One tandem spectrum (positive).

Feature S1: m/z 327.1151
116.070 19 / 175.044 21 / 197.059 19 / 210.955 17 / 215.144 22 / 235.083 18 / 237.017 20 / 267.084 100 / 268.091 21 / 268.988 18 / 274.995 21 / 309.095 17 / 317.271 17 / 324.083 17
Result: By mass alone: 116.070 C5H10NO2+. Ranked ion formulas (unconfirmed): C18H19N2O2S+ 0.15. RT 2.7 min.

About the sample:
Sample origin: Homo sapiens
Acquired on: maXis
Sample: material: skin swab, chest; time: Week 6; clinical group: healthy; method: reverse phase C18, positive ESI, Maxis Impact II
Title: Lululemon clothes study
